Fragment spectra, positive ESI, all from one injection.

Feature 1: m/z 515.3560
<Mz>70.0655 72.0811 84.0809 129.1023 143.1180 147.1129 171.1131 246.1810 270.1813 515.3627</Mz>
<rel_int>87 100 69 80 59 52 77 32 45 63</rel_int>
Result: Small ions: 171.1131 C8H15N2O2+, 147.1129 C6H15N2O2+, 143.1180 C7H15N2O+, 129.1023 C6H13N2O+, 84.0809 C5H10N+, 72.0811 C4H10N+, 70.0655 C4H8N+. Often a marker: 84.0809 (lysine or pipecolate immonium), 70.0655 (proline immonium); isomers are possible. Elutes at 0.6 min.

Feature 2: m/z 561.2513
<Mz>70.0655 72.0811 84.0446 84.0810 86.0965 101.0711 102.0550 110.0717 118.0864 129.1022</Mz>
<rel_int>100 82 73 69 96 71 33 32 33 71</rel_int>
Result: Likely formula C22H36N6O11 ([M+H]+, ion C22H37N6O11+). Likely class: Carboxylic acids and derivatives. A better scan would help confirm this. Elutes at 0.6 min.
Assigned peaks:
  129.1022 C6H13N2O+
  118.0864 C5H12NO2+
  110.0717 C5H8N3+
  102.0550 C4H8NO2+
  101.0711 C4H9N2O+
  86.0965 C5H12N+
  84.0810 C5H10N+
  84.0446 C4H6NO+
  72.0811 C4H10N+
  70.0655 C4H8N+
Candidates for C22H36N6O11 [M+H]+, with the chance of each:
  CC(NC(=O)C(CCC(N)=O)NC(=O)C(CC(=O)O)NC(=O)C(N)CCC(=O)O)C(=O)NC(C(=O)O)C(C)C (in silico): 0.17
  not listed: 0.83

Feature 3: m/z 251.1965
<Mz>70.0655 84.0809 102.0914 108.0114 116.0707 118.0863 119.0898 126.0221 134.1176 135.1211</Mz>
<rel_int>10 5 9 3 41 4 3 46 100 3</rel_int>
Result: The ion is C11H27N2O4+. Likely class: Carboxylic acids and derivatives. A better scan would help confirm this. Elutes at 0.3 min.
Assigned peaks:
  134.1176 C6H16NO2+
  118.0863 C5H12NO2+
  116.0707 C5H10NO2+
  102.0914 C5H12NO+
  84.0809 C5H10N+
  70.0655 C4H8N+
Candidates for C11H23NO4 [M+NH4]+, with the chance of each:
  tert-butyl N,N-bis(2-methoxyethyl)carbamate, COCCN(CCOC)C(=O)OC(C)(C)C: 0.25
  not listed: 0.75

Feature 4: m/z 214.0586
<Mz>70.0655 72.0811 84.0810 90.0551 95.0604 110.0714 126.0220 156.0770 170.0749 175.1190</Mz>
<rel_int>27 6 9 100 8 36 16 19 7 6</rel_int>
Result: Ion formula probably C6H13KN3O3+. A better scan would help confirm this. Elutes at 0.3 min.
Assigned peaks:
  156.0770 C6H10N3O2+ (loss of H3KO)
  110.0714 C5H8N3+
  95.0604 C5H7N2+
  90.0551 C3H8NO2+
  84.0810 C5H10N+
  72.0811 C4H10N+
  70.0655 C4H8N+
Candidates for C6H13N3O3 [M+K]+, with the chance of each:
  Citrulline, NC(=O)NCCCC(N)C(=O)O: 0.18
  not listed: 0.82

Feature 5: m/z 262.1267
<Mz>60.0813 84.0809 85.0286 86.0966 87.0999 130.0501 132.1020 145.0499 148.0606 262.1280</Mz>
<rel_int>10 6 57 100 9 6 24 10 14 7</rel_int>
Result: Small ions: 132.1020 C6H14NO2+, 86.0966 C5H12N+, 84.0809 C5H10N+, 60.0813 C3H10N+. Often a marker: 86.0966 (leucine or isoleucine immonium); isomers are possible. Elutes at 0.4 min.

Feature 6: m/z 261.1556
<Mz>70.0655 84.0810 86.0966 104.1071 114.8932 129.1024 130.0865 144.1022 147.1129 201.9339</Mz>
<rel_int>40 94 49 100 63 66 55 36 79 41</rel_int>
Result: Formula candidates: C10H21N4O4+, score 0.28. Small ions: 147.1129 C6H15N2O2+, 144.1022 C7H14NO2+, 130.0865 C6H12NO2+, 129.1024 C6H13N2O+, 104.1071 C5H14NO+, 86.0966 C5H12N+, 84.0810 C5H10N+, 70.0655 C4H8N+. Often a marker: 104.1071 (choline), 86.0966 (leucine or isoleucine immonium), 84.0810 (lysine or pipecolate immonium); isomers are possible. Elutes at 0.2 min.

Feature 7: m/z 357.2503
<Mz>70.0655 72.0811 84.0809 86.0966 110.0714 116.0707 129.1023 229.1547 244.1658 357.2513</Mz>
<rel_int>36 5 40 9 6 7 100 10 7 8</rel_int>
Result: [M+H]+ of C17H32N4O4; a weak lead is Lys-Leu-Pro, CC(C)CC(NC(=O)C(N)CCCCN)C(=O)N1CCCC1C(=O)O or something close to it. Likely class: Carboxylic acids and derivatives. Elutes at 0.4 min.
Assigned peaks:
  357.2513 C17H33N4O4+ (precursor)
  244.1658 C11H22N3O3+
  229.1547 C11H21N2O3+
  129.1023 C6H13N2O+
  116.0707 C5H10NO2+
  110.0714 C5H8N3+
  86.0966 C5H12N+
  84.0809 C5H10N+
  72.0811 C4H10N+
  70.0655 C4H8N+
Candidates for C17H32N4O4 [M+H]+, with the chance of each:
  Lys-Leu-Pro, CC(C)CC(NC(=O)C(N)CCCCN)C(=O)N1CCCC1C(=O)O: 0.21
  Lys-Ile-Pro, CCC(C)C(NC(=O)C(N)CCCCN)C(=O)N1CCCC1C(=O)O: 0.15
  not listed: 0.64

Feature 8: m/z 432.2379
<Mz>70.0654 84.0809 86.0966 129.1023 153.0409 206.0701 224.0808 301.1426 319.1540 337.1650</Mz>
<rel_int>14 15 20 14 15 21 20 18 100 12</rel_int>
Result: Small ions: 129.1023 C6H13N2O+, 86.0966 C5H12N+, 84.0809 C5H10N+, 70.0654 C4H8N+. Often a marker: 86.0966 (leucine or isoleucine immonium); isomers are possible. Elutes at 0.4 min.
